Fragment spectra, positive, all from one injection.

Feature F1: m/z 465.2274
95.085	88	C7H11+
106.065	407	C7H8N+
108.080	612	C7H10N+
109.101	85	C8H13+
132.044	332	C8H6NO+
147.116	61	C11H15+
177.088	76
187.111	68	C13H15O+
229.141	90
237.109	72
279.156	65
307.151	64
321.167	73
332.174	220	C21H22N3O+ (loss of C8H7NO)
335.182	92
349.196	65
358.154	999	C22H20N3O2+ (loss of C7H9N)
405.259	83
Interpretation: C29H29N4O2+; most likely C29H28N4O2 as [M+H]+. No structure assigned. (p = 0.74). Observed at 555 s.
Structure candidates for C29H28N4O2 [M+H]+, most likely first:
  Cc1ccc(NC(=O)Nc2ccc(Cc3ccc(NC(=O)Nc4ccc(C)cc4)cc3)cc2)cc1 (30%)
  Cc1cccc(NC(=O)Nc2ccc(Cc3ccc(NC(=O)Nc4cccc(C)c4)cc3)cc2)c1 (25%)
  Cc1ccccc1NC(=O)Nc1ccc(Cc2ccc(NC(=O)Nc3ccccc3C)cc2)cc1 (8%)
  CN(C(=O)Nc1ccc(Cc2ccc(NC(=O)N(C)c3ccccc3)cc2)cc1)c1ccccc1 (5%)
  not listed (32%)

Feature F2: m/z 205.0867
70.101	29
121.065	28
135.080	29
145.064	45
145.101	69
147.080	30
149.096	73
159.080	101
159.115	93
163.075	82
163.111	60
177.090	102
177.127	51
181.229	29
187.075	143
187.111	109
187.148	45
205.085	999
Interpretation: Precursor loses C2H2O to 163.075, CH2O2 to 159.080, C2H4O2 to 145.064. Low-mass fragments fit 145.101 C11H13+, 135.080 C9H11O+, 121.065 C8H9O+. Observed at 907 s.

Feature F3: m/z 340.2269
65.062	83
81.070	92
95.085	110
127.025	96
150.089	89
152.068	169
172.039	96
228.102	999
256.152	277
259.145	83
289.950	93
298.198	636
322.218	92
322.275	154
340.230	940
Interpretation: Low-mass fragments fit 95.085 C7H11+, 81.070 C6H9+. Observed at 593 s.

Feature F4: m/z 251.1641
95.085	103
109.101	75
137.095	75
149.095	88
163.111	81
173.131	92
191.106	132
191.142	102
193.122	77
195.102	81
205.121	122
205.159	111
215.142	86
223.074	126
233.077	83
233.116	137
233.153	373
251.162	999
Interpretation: Precursor loses H2O to 233.153, 2 H2O to 215.142, CH2O2 to 205.159, C2H6O to 205.121. Low-mass fragments fit 163.111 C11H15O+, 109.101 C8H13+, 95.085 C7H11+. Observed at 902 s.

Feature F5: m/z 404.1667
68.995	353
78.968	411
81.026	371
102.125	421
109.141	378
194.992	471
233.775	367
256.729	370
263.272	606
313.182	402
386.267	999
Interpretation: Tentative composition C19H27NNaO7+. Observed at 584 s.

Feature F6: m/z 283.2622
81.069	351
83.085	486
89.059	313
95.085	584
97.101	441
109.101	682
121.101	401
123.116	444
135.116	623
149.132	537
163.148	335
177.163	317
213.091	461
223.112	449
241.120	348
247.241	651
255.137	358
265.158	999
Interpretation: The ion is C18H35O2+. Observed at 587 s.

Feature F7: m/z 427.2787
115.075	141	C6H11O2+
242.138	668	C12H20NO4+ (loss of C10H19NO2)
295.201	65	C16H27N2O3+ (loss of C6H12O3)
325.211	193	C17H29N2O4+ (loss of C5H10O2)
355.222	775	C18H31N2O5+ (loss of C4H8O)
395.253	999	C21H35N2O5+ (loss of CH4O)
427.281	570	precursor
Interpretation: Tentative composition C22H39N2O6+. (p = 0.78). Observed at 553 s.

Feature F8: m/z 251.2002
81.070	77	C6H9+ (loss of C10H18O2)
95.085	116	C7H11+ (loss of C9H16O2)
107.085	69	C8H11+ (loss of C8H16O2)
109.101	110	C8H13+ (loss of C8H14O2)
111.080	70	C7H11O+ (loss of C9H16O)
121.101	118	C9H13+ (loss of C7H14O2)
135.117	117	C10H15+ (loss of C6H12O2)
175.147	78	C13H19+ (loss of C3H8O2)
191.143	103	C13H19O+ (loss of C3H8O)
201.164	90	C15H21+ (loss of CH6O2)
205.158	82	C14H21O+ (loss of C2H6O)
209.095	98
209.132	178
223.076	72
223.113	92
233.154	229
233.189	182	C16H25O+ (loss of H2O)
251.199	999	precursor
Interpretation: The ion is C16H27O2+. (p = 1.00). Observed at 579 s.

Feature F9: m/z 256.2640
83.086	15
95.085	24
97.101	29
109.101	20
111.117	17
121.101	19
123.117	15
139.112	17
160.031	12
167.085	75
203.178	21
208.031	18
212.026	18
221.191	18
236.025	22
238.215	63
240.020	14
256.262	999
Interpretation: C16H34NO+; most likely C16H33NO as [M+H]+. No structure assigned. Observed at 645 s.

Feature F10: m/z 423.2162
83.049	51	C5H7O+
107.049	146	C7H7O+
121.101	48	C9H13+
123.043	151	C7H7O2+
147.116	189	C11H15+
165.127	216	C11H17O+
195.099	88
251.125	120
257.153	259	C17H21O2+ (loss of C9H10O3)
275.163	999	C17H23O3+ (loss of C9H8O2)
Interpretation: Tentative composition C26H31O5+. (p = 0.63). Observed at 497 s.

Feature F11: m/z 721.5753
89.059	66
133.085	56
177.112	54
347.291	57	C21H40NaO2+
397.273	999	C21H42NaO3S+
Interpretation: C42H82NaO5S+; most likely C42H82O5S as [M+Na]+. No structure assigned. Another ion of the same compound would help confirm this. (p = 0.82). Observed at 835 s.

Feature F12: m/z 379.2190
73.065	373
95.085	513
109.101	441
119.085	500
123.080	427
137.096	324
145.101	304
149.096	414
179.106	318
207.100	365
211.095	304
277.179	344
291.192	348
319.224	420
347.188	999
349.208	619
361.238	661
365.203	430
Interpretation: Precursor loses CH2O to 349.208. Low-mass fragments fit 149.096 C10H13O+, 145.101 C11H13+, 137.096 C9H13O+, 123.080 C8H11O+, 119.085 C9H11+, 109.101 C8H13+, 95.085 C7H11+, 73.065 C4H9O+. Observed at 528 s.

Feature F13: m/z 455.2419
109.101	61	C8H13+
183.065	245	C9H11O4+
197.080	424	C10H13O4+
253.122	46	C17H17O2+
255.101	109	C16H15O3+
285.148	230	C18H21O3+ (loss of C9H14O3)
291.192	41
295.131	78	C19H19O3+ (loss of C8H16O3)
323.200	74	C22H27O2+ (loss of C5H8O4)
327.155	46
345.184	48	C24H25O2+ (loss of C3H10O4)
359.200	62	C25H27O2+ (loss of C2H8O4)
363.194	128	C24H27O3+ (loss of C3H8O3)
377.210	694	C25H29O3+ (loss of C2H6O3)
391.189	113	C25H27O4+ (loss of C2H8O2)
409.237	82
423.215	999	C26H31O5+ (loss of CH4O)
455.239	738	precursor
Interpretation: Tentative composition C27H35O6+. (p = 0.69). Observed at 538 s.

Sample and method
Source given for the study: environmental samples
Mass spectrometer: LTQ Orbitrap Elite
Preparation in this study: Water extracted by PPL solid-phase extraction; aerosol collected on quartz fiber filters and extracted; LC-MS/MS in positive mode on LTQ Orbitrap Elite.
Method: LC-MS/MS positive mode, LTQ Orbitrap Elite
Material: aerosol
Setting: coastal air
Latitude and longitude as deposited: 32.87 N, 117.25 W
Project: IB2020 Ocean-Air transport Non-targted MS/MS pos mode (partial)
